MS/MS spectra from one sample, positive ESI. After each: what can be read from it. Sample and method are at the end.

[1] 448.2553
MAJOR (> 50 %): 97.0647 [C6H9O+] / 99.0440 [C5H7O2+] / 113.0598 [C6H9O2+] / 115.0754 [C6H11O2+] / 169.0861 [C9H13O3+]
MODERATE (10–50 %): 95.0854 [C7H11+] / 101.0597 [C5H9O2+] / 109.0646 [C7H9O+] / 111.0443 [C6H7O2+] / 111.0802 [C7H11O+] / 123.0805 [C8H11O+] / 125.0601 [C7H9O2+] / 127.0754 [C7H11O2+] / 131.0704 [C6H11O3+] / 137.0966 [C9H13O+] / 139.0762 [C8H11O2+] / 141.0913 [C8H13O2+] / 157.0863 [C8H13O3+]
Annotation?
Best ion formula, uncertain: C21H38NO9+. It comes off at 2.3 min.

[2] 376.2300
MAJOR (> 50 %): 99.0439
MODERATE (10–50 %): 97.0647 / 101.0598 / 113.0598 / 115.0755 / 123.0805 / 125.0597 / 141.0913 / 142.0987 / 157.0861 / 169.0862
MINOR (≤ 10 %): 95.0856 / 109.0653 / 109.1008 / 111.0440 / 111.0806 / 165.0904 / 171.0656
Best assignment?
Formula candidates: C16H35NNaO7+ (95% of fragment height). The first would be C16H35NO7 as [M+Na]+. Assuming C16H35NNaO7+: assigned ions: 171.0656 C8H11O4+, 169.0862 C9H13O3+, 165.0904 C10H13O2+, 157.0861 C8H13O3+, 141.0913 C8H13O2+, 125.0597 C7H9O2+, 123.0805 C8H11O+, 115.0755 C6H11O2+, 113.0598 C6H9O2+, 111.0806 C7H11O+, 111.0440 C6H7O2+, 109.1008 C8H13+, 109.0653 C7H9O+, 101.0598 C5H9O2+, 99.0439 C5H7O2+, 97.0647 C6H9O+, 95.0856 C7H11+. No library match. It comes off at 2.3 min.

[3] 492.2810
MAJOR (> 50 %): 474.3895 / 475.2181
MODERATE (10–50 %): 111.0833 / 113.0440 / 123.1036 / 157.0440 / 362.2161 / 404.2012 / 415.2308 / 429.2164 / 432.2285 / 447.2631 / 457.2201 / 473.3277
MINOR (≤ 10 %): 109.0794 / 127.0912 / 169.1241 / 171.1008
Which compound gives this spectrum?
Ion formula C23H42NO10+; adduct and structure open. A better scan would help confirm this. It comes off at 2.4 min.

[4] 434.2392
MAJOR (> 50 %): 97.0646 [C6H9O+] / 99.0440 [C5H7O2+] / 113.0597 [C6H9O2+]
MODERATE (10–50 %): 95.0852 [C7H11+] / 99.0805 [C6H11O+] / 101.0594 [C5H9O2+] / 109.0649 [C7H9O+] / 109.1010 [C8H13+] / 111.0443 [C6H7O2+] / 111.0805 [C7H11O+] / 115.0756 [C6H11O2+] / 123.0806 [C8H11O+] / 125.0597 [C7H9O2+] / 127.0758 [C7H11O2+] / 131.0701 [C6H11O3+] / 137.0965 [C9H13O+] / 139.0753 [C8H11O2+] / 169.0866 [C9H13O3+]
Best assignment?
Best ion formula, uncertain: C20H36NO9+. It comes off at 2.4 min.

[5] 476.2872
MAJOR (> 50 %): 97.0647 [C6H9O+] / 99.0440 [C5H7O2+] / 113.0598 [C6H9O2+] / 133.0862 [C6H13O3+]
MODERATE (10–50 %): 95.0854 [C7H11+] / 99.0803 [C6H11O+] / 101.0598 [C5H9O2+] / 109.0645 [C7H9O+] / 109.1011 [C8H13+] / 111.0806 [C7H11O+] / 115.0755 [C6H11O2+] / 123.0804 [C8H11O+] / 127.0754 [C7H11O2+] / 131.0707 [C6H11O3+] / 139.0753 [C8H11O2+] / 157.0860 [C8H13O3+] / 169.0863 [C9H13O3+] / 177.1120 [C8H17O4+]
Annotation?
Best ion formula, uncertain: C23H42NO9+. It comes off at 2.4 min.

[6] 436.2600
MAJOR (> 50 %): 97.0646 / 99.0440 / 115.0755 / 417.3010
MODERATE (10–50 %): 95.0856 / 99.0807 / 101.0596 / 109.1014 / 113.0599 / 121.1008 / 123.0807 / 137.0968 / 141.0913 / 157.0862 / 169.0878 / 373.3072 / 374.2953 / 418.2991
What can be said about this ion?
Small ions: 157.0862 C8H13O3+, 141.0913 C8H13O2+, 137.0968 C9H13O+, 123.0807 C8H11O+, 121.1008 C9H13+, 115.0755 C6H11O2+, 113.0599 C6H9O2+, 109.1014 C8H13+, 101.0596 C5H9O2+, 99.0807 C6H11O+, 99.0440 C5H7O2+, 97.0646 C6H9O+, 95.0856 C7H11+. Formula candidates: C26H34N3O3+ (76% of fragment height). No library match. It comes off at 2.4 min.

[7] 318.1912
MAJOR (> 50 %): 99.0440 [C5H7O2+]
MODERATE (10–50 %): 97.0647 [C6H9O+] / 101.0595 [C5H9O2+] / 115.0754 [C6H11O2+] / 157.0860 [C8H13O3+]
MINOR (≤ 10 %): 95.0853 [C7H11+] / 109.0647 [C7H9O+] / 111.0440 [C6H7O2+] / 111.0803 [C7H11O+] / 113.0598 [C6H9O2+] / 123.0805 [C8H11O+] / 125.0596 [C7H9O2+] / 127.0749 [C7H11O2+] / 137.0969 [C9H13O+] / 141.0906 [C8H13O2+] / 145.0496 [C6H9O4+] / 169.0861 [C9H13O3+] / 318.1902 [C15H28NO6+ (precursor)]
Identity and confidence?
Ion C15H28NO6+, likely [M+NH4]+ of C15H24O6; structure open. It comes off at 2.5 min.
Possible structures for C15H24O6 [M+NH4]+ (probability): CC=COC1C(C2COC(C)(C)O2)OC2OC(C)(C)OC21: 11% | not listed: 89%

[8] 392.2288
MAJOR (> 50 %): 97.0646 [C6H9O+] / 99.0439 [C5H7O2+] / 113.0595 [C6H9O2+] / 115.0754 [C6H11O2+] / 320.2433 [C16H34NO5+]
MODERATE (10–50 %): 101.0596 [C5H9O2+] / 109.0656 [C7H9O+] / 111.0440 [C6H7O2+] / 111.0804 [C7H11O+] / 123.0803 [C8H11O+] / 125.0597 [C7H9O2+] / 127.0753 [C7H11O2+] / 131.0705 [C6H11O3+] / 137.0962 [C9H13O+] / 146.1177 / 149.0231 [C8H5O3+] / 157.0859 [C8H13O3+] / 169.0871
Identity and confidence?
Best ion formula, uncertain: C18H34NO8+. It comes off at 2.5 min.

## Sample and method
Instrument: LTQ Velos ETD
This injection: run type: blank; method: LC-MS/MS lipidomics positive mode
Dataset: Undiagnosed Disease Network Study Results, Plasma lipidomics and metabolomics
